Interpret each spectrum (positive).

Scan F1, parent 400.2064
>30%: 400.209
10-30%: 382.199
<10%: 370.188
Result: Ion formula probably C21H31NNaO5+. This ion alone may not settle the call. (p = 0.58). Retention time: 561 s.
Assigned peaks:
- 382.199 C21H29NNaO4+
- 400.209 C21H31NNaO5+ (precursor)

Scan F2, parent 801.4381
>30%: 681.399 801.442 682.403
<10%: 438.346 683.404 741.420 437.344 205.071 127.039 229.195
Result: C42H66NaO13+; most likely C42H66O13 as [M+Na]+. No structure assigned. (p = 0.85). Retention time: 569 s.
Assigned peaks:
- 205.071 C8H13O6+
- 437.344 C23H49O7+
- 801.442 C42H66NaO13+ (precursor)

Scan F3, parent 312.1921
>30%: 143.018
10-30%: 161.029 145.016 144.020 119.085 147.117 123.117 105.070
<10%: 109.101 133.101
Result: By mass alone: 147.117 C11H15+, 133.101 C10H13+, 123.117 C9H15+, 119.085 C9H11+, 109.101 C8H13+, 105.070 C8H9+. No formula scored well. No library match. Retention time: 574 s.

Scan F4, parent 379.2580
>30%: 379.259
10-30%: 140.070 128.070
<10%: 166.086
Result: C21H35N2O4+; most likely C21H34N2O4 as [M+H]+. No structure assigned. (p = 0.71). Retention time: 575 s.
Assigned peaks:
- 128.070 C6H10NO2+
- 140.070 C7H10NO2+
- 166.086 C9H12NO2+
- 379.259 C21H35N2O4+ (precursor)

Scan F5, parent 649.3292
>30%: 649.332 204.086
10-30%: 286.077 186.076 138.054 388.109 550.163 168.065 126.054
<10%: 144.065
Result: By mass alone: 144.065 C6H10NO3+. No formula scored well. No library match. Retention time: 586 s.

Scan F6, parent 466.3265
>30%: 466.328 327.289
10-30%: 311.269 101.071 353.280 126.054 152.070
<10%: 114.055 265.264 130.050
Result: By mass alone: 130.050 C5H8NO3+, 114.055 C5H8NO2+, 101.071 C4H9N2O+. Ranked ion formulas (unconfirmed): C25H44N3O5+ 0.49. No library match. Retention time: 605 s.

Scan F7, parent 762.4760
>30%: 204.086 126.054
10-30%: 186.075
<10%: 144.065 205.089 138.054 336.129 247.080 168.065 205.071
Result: Ion formula probably C42H68NO11+. (p = 0.57). Retention time: 605 s.
Assigned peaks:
- 126.054 C6H8NO2+
- 138.054 C7H8NO2+
- 144.065 C6H10NO3+
- 168.065 C8H10NO3+
- 186.075 C8H12NO4+
- 204.086 C8H14NO5+
- 247.080 C10H15O7+
- 336.129 C13H22NO9+

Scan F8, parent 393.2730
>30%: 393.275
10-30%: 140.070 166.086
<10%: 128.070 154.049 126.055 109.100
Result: Ranked ion formulas (unconfirmed): C22H37N2O4+ 0.76. The first would be C22H36N2O4 as [M+H]+. Assuming C22H37N2O4+: fragment formulas: 166.086 C9H12NO2+, 154.049 C7H8NO3+, 140.070 C7H10NO2+, 128.070 C6H10NO2+, 126.055 C6H8NO2+, 109.100 C8H13+. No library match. Retention time: 636 s.

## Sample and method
Organism: Melophlus (sponge)
Material: frozen sponge tissue
Extract: dichloromethane-methanol (1:1)
Setting: Guam
Method: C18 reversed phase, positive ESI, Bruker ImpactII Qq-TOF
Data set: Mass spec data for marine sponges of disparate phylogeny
